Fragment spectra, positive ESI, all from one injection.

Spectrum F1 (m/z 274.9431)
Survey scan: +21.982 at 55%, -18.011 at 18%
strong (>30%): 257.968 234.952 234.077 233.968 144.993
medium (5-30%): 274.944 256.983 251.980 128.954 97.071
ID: Reads as inorganic or metal-containing ion. Elutes at 21.2 min. Collision energy 35.

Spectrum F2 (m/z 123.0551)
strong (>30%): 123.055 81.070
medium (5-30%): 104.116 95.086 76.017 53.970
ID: Ion formula probably C6H7N2O+. The spectrum may be mixed. Elutes at 21.4 min. Collision energy 35.

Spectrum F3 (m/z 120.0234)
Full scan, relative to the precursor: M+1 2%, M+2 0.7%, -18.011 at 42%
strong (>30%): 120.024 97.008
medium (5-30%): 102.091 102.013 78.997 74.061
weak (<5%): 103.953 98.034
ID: Mass differences fit H2O to 102.013. No confident formula. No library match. Elutes at 21.4 min. Collision energy 35.

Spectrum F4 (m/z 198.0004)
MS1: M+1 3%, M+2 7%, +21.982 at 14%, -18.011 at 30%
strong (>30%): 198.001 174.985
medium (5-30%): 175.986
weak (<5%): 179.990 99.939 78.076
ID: Reads as inorganic or metal-containing ion. This scan alone may not settle the call. Elutes at 21.4 min. Collision energy 35.

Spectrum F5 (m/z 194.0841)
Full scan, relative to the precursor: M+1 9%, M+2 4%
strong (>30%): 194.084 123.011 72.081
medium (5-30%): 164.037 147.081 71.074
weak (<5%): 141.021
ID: Ion formula probably C7H16NO3S+. Elutes at 21.4 min. Collision energy 35.
Annotated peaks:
  72.081: C4H10N+
  123.011: C3H7O3S+ loss of C4H9N
  164.037: C5H10NO3S+ loss of C2H6
  194.084: C7H16NO3S+ (precursor)

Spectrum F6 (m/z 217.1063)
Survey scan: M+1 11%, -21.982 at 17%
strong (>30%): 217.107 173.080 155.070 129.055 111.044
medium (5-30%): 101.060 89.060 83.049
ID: Tentatively Lactone G (AA-DEG), O=C1CCCCC(=O)OCCOCCO1 or a related isomer (C10H16O5, [M+H]+). Elutes at 21.4 min. Collision energy 35.
Candidates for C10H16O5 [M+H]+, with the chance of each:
  Lactone G (AA-DEG), O=C1CCCCC(=O)OCCOCCO1 (0.31)
  other (0.69)
Annotated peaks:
  83.049: C5H7O+
  89.060: C4H9O2+
  101.060: C5H9O2+
  111.044: C6H7O2+
  129.055: C6H9O3+ loss of C4H8O2
  155.070: C8H11O3+ loss of C2H6O2
  173.080: C8H13O4+ loss of C2H4O
  217.107: C10H17O5+ (precursor)

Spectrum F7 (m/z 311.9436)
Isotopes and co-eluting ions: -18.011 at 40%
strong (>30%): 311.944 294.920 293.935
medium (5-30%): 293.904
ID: Reads as inorganic or metal-containing ion. This scan alone may not settle the call. Elutes at 21.5 min. Collision energy 35.

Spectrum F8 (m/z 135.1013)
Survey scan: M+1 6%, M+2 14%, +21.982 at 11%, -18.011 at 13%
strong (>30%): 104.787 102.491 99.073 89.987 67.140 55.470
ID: Composition C6H15O3+; not identified further. This scan alone may not settle the call. Much of the strong signal is not assigned to this ion. Elutes at 21.5 min. Collision energy 35.

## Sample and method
Sample origin: Mus musculus
Mass spectrometer: Thermo Q Exactive Orbitrap
Preparation in this study: Tissue homogenized in cold 80% methanol, dried, reconstituted in 50% acetonitrile; HILIC (ZIC-pHILIC) on Vanquish UHPLC with Q Exactive, polarity switching, 13C-glucose tracing.
Genotype: Akita (diabetic dam)
Method: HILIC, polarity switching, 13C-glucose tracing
Material: placenta
Run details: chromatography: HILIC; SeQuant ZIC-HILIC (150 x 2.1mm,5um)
Title: Atlas of fetal metabolism during mid-to-late gestation and diabetic pregnancy. Dynamic Labelling experiment.
Accession: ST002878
